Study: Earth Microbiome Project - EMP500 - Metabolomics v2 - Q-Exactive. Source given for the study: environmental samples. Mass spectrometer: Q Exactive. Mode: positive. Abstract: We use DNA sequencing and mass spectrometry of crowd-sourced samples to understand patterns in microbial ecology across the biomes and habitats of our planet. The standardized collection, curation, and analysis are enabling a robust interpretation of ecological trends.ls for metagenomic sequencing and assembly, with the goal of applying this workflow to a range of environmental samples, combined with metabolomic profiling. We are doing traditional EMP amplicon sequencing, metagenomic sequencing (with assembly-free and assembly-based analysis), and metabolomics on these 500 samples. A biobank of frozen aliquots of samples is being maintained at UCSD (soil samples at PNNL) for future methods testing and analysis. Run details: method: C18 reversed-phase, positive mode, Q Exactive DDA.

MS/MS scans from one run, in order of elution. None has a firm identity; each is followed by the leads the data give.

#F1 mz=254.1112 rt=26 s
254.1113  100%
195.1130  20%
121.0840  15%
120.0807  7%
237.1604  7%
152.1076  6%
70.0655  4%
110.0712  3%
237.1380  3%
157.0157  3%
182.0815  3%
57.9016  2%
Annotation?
By mass alone: 110.0712 C5H8N3+, 70.0655 C4H8N+.

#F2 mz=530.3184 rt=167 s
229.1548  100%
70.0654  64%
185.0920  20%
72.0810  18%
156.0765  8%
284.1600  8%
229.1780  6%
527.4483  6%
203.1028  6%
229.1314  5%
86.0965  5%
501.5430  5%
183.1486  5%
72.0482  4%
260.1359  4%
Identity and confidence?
By mass alone: 156.0765 C6H10N3O2+, 72.0810 C4H10N+, 70.0654 C4H8N+.

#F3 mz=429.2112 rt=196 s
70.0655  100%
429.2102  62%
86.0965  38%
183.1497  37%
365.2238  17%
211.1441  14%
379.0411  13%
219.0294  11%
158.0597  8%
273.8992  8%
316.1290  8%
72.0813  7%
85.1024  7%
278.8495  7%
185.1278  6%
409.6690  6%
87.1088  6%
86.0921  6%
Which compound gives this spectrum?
Tentative formulas, best first: C20H30N4NaO5+ (63% of fragment height). By mass alone: 86.0965 C5H12N+, 72.0813 C4H10N+, 70.0655 C4H8N+.

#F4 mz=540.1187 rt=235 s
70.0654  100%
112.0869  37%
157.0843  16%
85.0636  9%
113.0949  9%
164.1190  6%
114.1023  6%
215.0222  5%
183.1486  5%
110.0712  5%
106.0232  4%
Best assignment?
By mass alone: 114.1023 C5H12N3+, 112.0869 C5H10N3+, 70.0654 C4H8N+.

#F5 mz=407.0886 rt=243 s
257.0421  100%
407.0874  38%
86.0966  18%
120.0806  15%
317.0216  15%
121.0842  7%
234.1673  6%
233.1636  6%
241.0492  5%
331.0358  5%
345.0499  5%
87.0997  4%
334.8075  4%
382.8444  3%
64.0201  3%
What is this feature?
Tentative formulas, best first: C16H20N2NaO7S+ (61% of fragment height). By mass alone: 120.0806 C8H10N+, 86.0966 C5H12N+.

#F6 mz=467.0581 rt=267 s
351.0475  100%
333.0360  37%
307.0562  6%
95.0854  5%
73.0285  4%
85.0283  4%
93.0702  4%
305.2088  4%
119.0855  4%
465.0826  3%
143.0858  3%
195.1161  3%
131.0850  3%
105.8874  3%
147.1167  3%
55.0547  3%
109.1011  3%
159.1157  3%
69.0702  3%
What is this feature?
Tentative formulas, best first: C19H19N2O8S2+ (85% of fragment height). The first would be C19H18N2O8S2 as [M+H]+. If C19H19N2O8S2+: fragment formulas: 351.0475 C15H15N2O4S2+, 95.0854 C7H11+, 73.0285 C3H5O2+.

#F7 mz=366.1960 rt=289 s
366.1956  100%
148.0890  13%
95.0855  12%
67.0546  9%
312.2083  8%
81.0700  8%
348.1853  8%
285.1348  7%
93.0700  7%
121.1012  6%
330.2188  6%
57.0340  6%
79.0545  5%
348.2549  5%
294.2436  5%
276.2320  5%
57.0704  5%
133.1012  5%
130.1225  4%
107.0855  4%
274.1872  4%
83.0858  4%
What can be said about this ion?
Neutral losses: H2O to 348.1853, HCl to 330.2188. By mass alone: 130.1225 C7H16NO+, 107.0855 C8H11+, 95.0855 C7H11+, 93.0700 C7H9+, 83.0858 C6H11+, 81.0700 C6H9+, 79.0545 C6H7+, 67.0546 C5H7+, 57.0704 C4H9+, 57.0340 C3H5O+.

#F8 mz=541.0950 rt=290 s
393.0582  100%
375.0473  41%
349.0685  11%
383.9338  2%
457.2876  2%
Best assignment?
Ion formula probably C24H22NaO13+.
Fragment ions: 393.0582 C19H14NaO8+ | 375.0473 C19H12NaO7+ | 349.0685 C18H14NaO6+

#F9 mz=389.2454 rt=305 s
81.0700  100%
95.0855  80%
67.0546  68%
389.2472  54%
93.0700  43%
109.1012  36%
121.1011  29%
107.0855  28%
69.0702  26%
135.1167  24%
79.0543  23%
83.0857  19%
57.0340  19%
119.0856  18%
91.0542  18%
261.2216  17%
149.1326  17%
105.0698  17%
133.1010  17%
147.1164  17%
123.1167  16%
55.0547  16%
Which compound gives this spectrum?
Ion formula probably C25H34NaO2+. Another ion of the same compound would help confirm this.
Fragment ions: 389.2472 C25H34NaO2+ precursor | 261.2216 C18H29O+ | 149.1326 C11H17+ | 123.1167 C9H15+ | 119.0856 C9H11+ | 109.1012 C8H13+ | 107.0855 C8H11+ | 105.0698 C8H9+ | 95.0855 C7H11+ | 93.0700 C7H9+ | 91.0542 C7H7+ | 83.0857 C6H11+ | 81.0700 C6H9+ | 79.0543 C6H7+ | 69.0702 C5H9+ | 67.0546 C5H7+ | 57.0340 C3H5O+ | 55.0547 C4H7+

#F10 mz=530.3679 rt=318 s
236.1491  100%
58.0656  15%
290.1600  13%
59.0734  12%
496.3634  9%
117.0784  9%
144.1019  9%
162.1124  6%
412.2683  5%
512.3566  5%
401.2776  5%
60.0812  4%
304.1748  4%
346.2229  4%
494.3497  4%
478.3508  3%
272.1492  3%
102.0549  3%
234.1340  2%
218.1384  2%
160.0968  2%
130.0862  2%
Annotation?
Tentatively the lipid LDGTS 18:2;O2 (C28H51NO8, [M+H]+).
Fragment ions: 512.3566 C28H50NO7+ | 412.2683 C22H38NO6+ | 304.1748 C14H26NO6+ | 290.1600 C13H24NO6+ | 236.1491 C10H22NO5+ | 162.1124 C7H16NO3+ | 144.1019 C7H14NO2+ | 60.0812 C3H10N+ | 58.0656 C3H8N+

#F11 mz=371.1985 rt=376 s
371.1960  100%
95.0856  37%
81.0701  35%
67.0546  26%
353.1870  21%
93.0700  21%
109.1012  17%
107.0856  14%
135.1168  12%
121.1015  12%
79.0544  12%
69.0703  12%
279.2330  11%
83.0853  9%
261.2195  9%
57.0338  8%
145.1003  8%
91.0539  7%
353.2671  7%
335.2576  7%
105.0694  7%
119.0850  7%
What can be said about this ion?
Tentative formulas, best first: C19H32O5P+ (81% of fragment height). Neutral losses: H2O to 353.1870. By mass alone: 109.1012 C8H13+, 107.0856 C8H11+, 105.0694 C8H9+, 95.0856 C7H11+, 93.0700 C7H9+, 91.0539 C7H7+, 83.0853 C6H11+, 81.0701 C6H9+, 79.0544 C6H7+, 69.0703 C5H9+, 67.0546 C5H7+, 57.0338 C3H5O+.

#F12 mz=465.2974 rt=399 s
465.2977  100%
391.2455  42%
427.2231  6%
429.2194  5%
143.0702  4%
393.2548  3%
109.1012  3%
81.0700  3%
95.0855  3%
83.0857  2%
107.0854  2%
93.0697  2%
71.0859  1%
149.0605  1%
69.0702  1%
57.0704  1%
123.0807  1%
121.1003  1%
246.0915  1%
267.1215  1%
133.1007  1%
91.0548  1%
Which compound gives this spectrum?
Ion formula C28H42NaO4+; adduct and structure open. Another ion of the same compound would help confirm this.

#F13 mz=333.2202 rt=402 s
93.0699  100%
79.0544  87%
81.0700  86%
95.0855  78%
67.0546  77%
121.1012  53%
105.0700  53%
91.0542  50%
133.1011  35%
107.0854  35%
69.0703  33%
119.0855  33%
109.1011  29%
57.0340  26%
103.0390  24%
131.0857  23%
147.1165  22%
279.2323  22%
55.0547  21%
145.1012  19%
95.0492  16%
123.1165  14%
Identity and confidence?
Tentative formulas, best first: C16H33N2O3S+ (92% of fragment height); C24H29O+ (89% of fragment height). By mass alone: 145.1012 C11H13+, 131.0857 C10H11+, 123.1165 C9H15+, 119.0855 C9H11+, 109.1011 C8H13+, 107.0854 C8H11+, 105.0700 C8H9+, 103.0390 C4H7O3+, 95.0855 C7H11+, 95.0492 C6H7O+, 93.0699 C7H9+, 91.0542 C7H7+, 81.0700 C6H9+, 79.0544 C6H7+, 69.0703 C5H9+, 67.0546 C5H7+, 55.0547 C4H7+.

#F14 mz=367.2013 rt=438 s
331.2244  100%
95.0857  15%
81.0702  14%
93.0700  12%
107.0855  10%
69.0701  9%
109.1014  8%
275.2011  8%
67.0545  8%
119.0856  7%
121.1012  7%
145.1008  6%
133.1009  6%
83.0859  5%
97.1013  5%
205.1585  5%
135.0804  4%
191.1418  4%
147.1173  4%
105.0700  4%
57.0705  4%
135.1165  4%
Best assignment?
Neutral losses: HCl to 331.2244. By mass alone: 145.1008 C11H13+, 119.0856 C9H11+, 109.1014 C8H13+, 107.0855 C8H11+, 97.1013 C7H13+, 95.0857 C7H11+, 93.0700 C7H9+, 83.0859 C6H11+, 81.0702 C6H9+, 69.0701 C5H9+, 67.0545 C5H7+.

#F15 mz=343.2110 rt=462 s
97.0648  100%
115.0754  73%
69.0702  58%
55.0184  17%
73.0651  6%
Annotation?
Tentative formulas, best first: C18H31O6+ (100% of fragment height). If C18H31O6+: main product ions: 115.0754 C6H11O2+, 97.0648 C6H9O+, 73.0651 C4H9O+, 69.0702 C5H9+, 55.0184 C3H3O+.
